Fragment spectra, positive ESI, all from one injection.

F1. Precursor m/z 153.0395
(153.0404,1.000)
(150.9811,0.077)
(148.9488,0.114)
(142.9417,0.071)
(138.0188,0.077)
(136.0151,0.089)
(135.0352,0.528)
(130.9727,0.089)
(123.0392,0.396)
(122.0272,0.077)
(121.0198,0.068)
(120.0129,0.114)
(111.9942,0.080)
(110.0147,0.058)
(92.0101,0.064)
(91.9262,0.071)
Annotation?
Tentative composition C5H5N4O2+. A better scan would help confirm this. Observed at 4.0 min.

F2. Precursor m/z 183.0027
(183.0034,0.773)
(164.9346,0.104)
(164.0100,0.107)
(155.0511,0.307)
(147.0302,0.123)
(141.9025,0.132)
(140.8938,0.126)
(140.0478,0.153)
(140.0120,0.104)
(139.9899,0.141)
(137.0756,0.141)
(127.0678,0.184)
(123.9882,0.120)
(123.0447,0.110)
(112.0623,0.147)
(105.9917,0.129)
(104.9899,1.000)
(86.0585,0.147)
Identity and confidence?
Likely inorganic or metal-containing ion. A better scan would help confirm this. Estimated probability 0.77. Observed at 3.8 min.

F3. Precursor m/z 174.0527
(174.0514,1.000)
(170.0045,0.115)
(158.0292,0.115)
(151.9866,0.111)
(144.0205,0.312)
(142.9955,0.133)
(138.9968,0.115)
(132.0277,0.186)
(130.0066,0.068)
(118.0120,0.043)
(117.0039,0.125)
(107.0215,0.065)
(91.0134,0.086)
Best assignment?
Tentative composition C8H9NNaO2+. Another ion of the same compound would help confirm this. Much of the strong signal is not assigned to this ion. Observed at 3.7 min.

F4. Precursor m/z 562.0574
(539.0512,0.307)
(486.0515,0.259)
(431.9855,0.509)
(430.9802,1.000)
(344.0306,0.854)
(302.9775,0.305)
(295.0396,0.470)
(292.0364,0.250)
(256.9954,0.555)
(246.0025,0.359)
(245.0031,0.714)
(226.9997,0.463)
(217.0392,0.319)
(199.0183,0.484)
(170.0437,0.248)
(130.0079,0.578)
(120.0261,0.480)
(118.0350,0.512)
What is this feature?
Formula: undetermined. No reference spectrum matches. Observed at 3.5 min.

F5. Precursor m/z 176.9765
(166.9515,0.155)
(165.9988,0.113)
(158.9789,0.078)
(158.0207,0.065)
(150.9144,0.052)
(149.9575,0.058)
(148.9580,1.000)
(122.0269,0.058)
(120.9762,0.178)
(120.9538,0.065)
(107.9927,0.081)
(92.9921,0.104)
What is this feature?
Likely inorganic or metal-containing ion. Estimated probability 0.80. Observed at 3.5 min.

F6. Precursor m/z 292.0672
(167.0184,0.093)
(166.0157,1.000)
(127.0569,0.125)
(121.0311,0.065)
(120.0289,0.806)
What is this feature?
Ranked ion formulas (unconfirmed): C11H18NO4S2+, score 0.51. If right, neutral C11H17NO4S2, [M+H]+. If C11H18NO4S2+: main product ions: 166.0157 C4H8NO4S+, 127.0569 C7H11S+, 120.0289 C3H6NO4+. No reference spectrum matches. Observed at 3.8 min.

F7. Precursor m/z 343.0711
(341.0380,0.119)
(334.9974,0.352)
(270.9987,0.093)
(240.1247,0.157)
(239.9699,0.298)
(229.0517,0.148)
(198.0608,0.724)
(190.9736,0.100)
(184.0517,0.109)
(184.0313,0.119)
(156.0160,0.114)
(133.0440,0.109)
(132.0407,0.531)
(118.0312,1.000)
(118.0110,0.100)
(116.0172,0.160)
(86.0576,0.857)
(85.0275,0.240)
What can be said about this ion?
Ranked ion formulas (unconfirmed): C12H15N4O6S+, score 0.19. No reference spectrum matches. Observed at 3.5 min.

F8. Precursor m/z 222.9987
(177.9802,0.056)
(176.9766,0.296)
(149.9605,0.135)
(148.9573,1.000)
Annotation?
Likely inorganic or metal-containing ion. Estimated probability 0.80. Observed at 3.5 min.

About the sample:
Organism listed for the study: Escherichia coli
Mass spectrometer: maXis 4G
Material: culture supernatant
Medium: tryptic soy broth
Extract: solid-phase extraction, methanol eluate
Data set: AMG Bloom Attack
Keywords: bacteria, cultures, bloom
